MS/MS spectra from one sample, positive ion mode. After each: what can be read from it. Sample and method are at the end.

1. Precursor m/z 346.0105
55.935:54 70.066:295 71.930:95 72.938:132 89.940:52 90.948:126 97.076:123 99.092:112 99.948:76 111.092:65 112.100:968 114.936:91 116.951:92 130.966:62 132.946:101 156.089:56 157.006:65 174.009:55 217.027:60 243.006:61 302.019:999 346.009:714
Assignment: Reads as iron adduct ion (FeC10H14N2O8+). Estimated probability 0.67. Retention time: 0.0 min.

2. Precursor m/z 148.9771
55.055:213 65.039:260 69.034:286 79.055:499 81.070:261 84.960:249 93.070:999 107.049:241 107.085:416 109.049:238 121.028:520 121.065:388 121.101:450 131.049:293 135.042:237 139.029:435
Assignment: No annotation. Retention time: 0.4 min.

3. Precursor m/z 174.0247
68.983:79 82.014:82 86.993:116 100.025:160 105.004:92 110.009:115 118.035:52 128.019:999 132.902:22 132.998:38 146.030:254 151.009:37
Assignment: Reads as magnesium adduct ion (MgC4H8NO5+). Estimated probability 0.90. Retention time: 0.7 min.

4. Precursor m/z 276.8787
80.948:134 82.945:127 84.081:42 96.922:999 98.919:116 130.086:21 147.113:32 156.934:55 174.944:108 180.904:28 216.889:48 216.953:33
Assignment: Likely inorganic or metal-containing ion. Estimated probability 0.80. Retention time: 0.8 min.

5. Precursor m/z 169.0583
65.000:23 67.894:50 71.943:25 96.952:40 151.048:999[C5H8N2NaO2+ (H2O lost)] 152.032:446[C5H7NNaO3+ (NH3 lost)] 169.058:197[C5H10N2NaO3+ precursor]
Assignment: Tentatively Glutamine, NC(=O)CCC(N)C(=O)O (C5H10N2O3, [M+Na]+). Class: Carboxylic acids and derivatives. Estimated probability 0.55. Retention time: 0.9 min.
Structure candidates for C5H10N2O3 [M+Na]+, most likely first: Glutamine, NC(=O)CCC(N)C(=O)O (0.55); Isoglutamine, NC(=O)C(N)CCC(=O)O (0.09); 4-amino-2-(aminomethyl)-4-oxobutanoic acid, NCC(CC(N)=O)C(=O)O (0.05); not listed (0.31)

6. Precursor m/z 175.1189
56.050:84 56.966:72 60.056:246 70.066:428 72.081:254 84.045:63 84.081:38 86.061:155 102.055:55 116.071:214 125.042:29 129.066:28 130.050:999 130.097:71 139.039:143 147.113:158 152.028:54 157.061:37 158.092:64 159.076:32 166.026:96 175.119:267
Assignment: Composition C6H15N4O2+; not identified further. Retention time: 0.9 min.

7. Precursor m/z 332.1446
56.966:48 70.066:385[C4H8N+] 116.071:999[C5H10NO2+] 288.056:24
Assignment: C13H22N3O7+; most likely C13H21N3O7 as [M+H]+. No structure assigned. Estimated probability 0.81. Retention time: 1.0 min.

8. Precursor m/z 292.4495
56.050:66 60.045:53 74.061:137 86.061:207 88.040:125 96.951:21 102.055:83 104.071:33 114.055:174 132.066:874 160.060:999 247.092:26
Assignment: By mass alone: 88.040 C3H6NO2+, 86.061 C4H8NO+, 74.061 C3H8NO+. Retention time: 1.0 min.

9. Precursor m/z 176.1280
56.050:133[C3H6N+] 56.965:36 60.056:95 60.082:256[C3H10N+] 70.066:176[C4H8N+] 71.050:336[C4H7O+] 74.061:56[C3H8NO+] 89.024:25[C3H5O3+ (C5H13N lost)] 99.044:63[C5H7O2+ (C3H11NO lost)] 102.055:489[C4H8NO2+ (C4H10O lost)] 102.092:46[C5H12NO+ (C3H6O2 lost)] 112.076:24[C6H10NO+ (C2H8O2 lost)] 113.071:72 113.079:85 116.071:23[C5H10NO2+ (C3H8O lost)] 117.055:457[C5H9O3+ (C3H9N lost)] 130.050:98 130.097:550 131.082:30 134.081:95[C5H12NO3+ (C3H6 lost)] 159.076:131 176.128:999[C8H18NO3+ precursor]
Assignment: Composition C8H18NO3+; not identified further. Estimated probability 1.00. Retention time: 1.1 min.

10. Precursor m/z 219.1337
56.966:35 58.066:25 72.081:999[C4H10N+] 84.081:57[C5H10N+] 86.061:24 86.097:115[C5H12N+] 102.092:45[C5H12NO+] 114.055:46[C5H8NO2+] 129.102:35 130.050:30 130.086:147[C6H12NO2+ (C3H7NO2 lost)] 146.027:60 147.113:37 172.953:21 174.022:178 174.076:92[C7H12NO4+ (C2H7N lost)] 208.997:24 219.134:406[C9H19N2O4+ precursor]
Assignment: C9H19N2O4+; most likely C9H18N2O4 as [M+H]+. No structure assigned. Class: Carboxylic acids and derivatives. Estimated probability 0.78. Retention time: 1.1 min.

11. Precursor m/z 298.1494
55.055:71[C4H7+] 60.045:42[C2H6NO+] 69.034:89[C4H5O+] 72.081:999[C4H10N+] 118.086:958[C5H12NO2+] 130.050:46[C5H8NO3+] 133.032:29 162.050:87 163.042:61 177.033:58 181.053:196
Assignment: Tentative composition C11H24NO8+. This ion alone may not settle the call. Estimated probability 0.69. Retention time: 1.2 min.

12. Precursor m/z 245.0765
58.066:106[C3H8N+] 60.081:89[C3H10N+] 70.066:320[C4H8N+] 82.029:104[C4H4NO+] 84.045:94[C4H6NO+] 93.037:85 100.040:232[C4H6NO2+] 100.076:130[C5H10NO+] 114.055:100[C5H8NO2+] 120.044:136[C7H6NO+] 125.035:928[C5H5N2O2+] 139.050:103[C6H7N2O2+] 148.039:147[C8H6NO2+ (CH7NO4 lost)] 151.050:84 155.045:661[C6H7N2O3+ (C3H6O3 lost)] 163.050:264[C8H7N2O2+ (CH6O4 lost)] 166.049:88[C8H8NO3+ (CH5NO3 lost)] 167.045:280[C7H7N2O3+ (C2H6O3 lost)] 179.045:371[C8H7N2O3+ (CH6O3 lost)] 191.045:746[C9H7N2O3+ (3 H2O lost)] 209.055:999[C9H9N2O4+ (2 H2O lost)] 245.078:126[C9H13N2O6+ precursor]
Assignment: [M+H]+ of C9H12N2O6, probably Pseudouridine, O=c1[nH]cc(C2OC(CO)C(O)C2O)c(=O)[nH]1. Estimated probability 0.85. Retention time: 1.3 min.
Structure candidates for C9H12N2O6 [M+H]+, most likely first: Pseudouridine, O=c1[nH]cc(C2OC(CO)C(O)C2O)c(=O)[nH]1 (0.85); not listed (0.15)

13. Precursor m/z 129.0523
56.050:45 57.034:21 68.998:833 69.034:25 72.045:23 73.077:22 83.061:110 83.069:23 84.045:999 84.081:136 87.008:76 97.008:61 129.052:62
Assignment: By mass alone: 84.045 C4H6NO+, 83.061 C4H7N2+. Often a marker: 84.045 (glutamate or glutamine fragment); isomers are possible. Retention time: 1.3 min.

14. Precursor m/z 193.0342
56.050:35 67.055:24 68.998:209[C3HO2+] 81.070:32 87.008:67[C3H3O3+] 91.055:29 95.049:22 95.086:33 103.021:73 104.025:52 105.070:22 109.065:35 111.008:148[C5H3O3+ (CH6O4 lost)] 115.003:45[C4H3O4+ (C2H6O3 lost)] 119.086:22 129.018:999[C5H5O4+ (CH2O2 + H2O lost)] 136.062:64 139.002:388 139.029:25 147.029:91[C5H7O5+ (CH2O2 lost)] 157.013:370[C6H5O5+ (2 H2O lost)] 170.065:31
Assignment: [M+H]+ of C6H8O7, probably Citric acid, O=C(O)CC(O)(CC(=O)O)C(=O)O. Class: Carboxylic acids and derivatives. Estimated probability 0.86. Retention time: 1.4 min.
Structure candidates for C6H8O7 [M+H]+, most likely first: Citric acid, O=C(O)CC(O)(CC(=O)O)C(=O)O (0.86); not listed (0.14)

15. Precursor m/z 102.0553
56.050:192[C3H6N+ (CH2O2 lost)] 56.966:234 57.034:124[C3H5O+ (CH3NO lost)] 60.045:105[C2H6NO+ (C2H2O lost)] 74.061:51[C3H8NO+ (CO lost)] 79.018:126 84.045:120[C4H6NO+ (H2O lost)] 85.029:999[C4H5O2+ (NH3 lost)] 87.068:70 88.024:91 97.008:39 102.055:254[C4H8NO2+ precursor]
Assignment: C4H8NO2+; most likely C4H7NO2 as [M+H]+. No structure assigned. Estimated probability 0.75. Retention time: 1.4 min.
Structure candidates for C4H7NO2 [M+H]+, most likely first: Acetoacetamide, CC(=O)CC(N)=O (0.13); not listed (0.87)

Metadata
Sample origin: Homo sapiens
Study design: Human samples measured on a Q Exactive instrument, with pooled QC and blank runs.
Method: Q Exactive
Project: data grenoble-08-06-2020-blabla
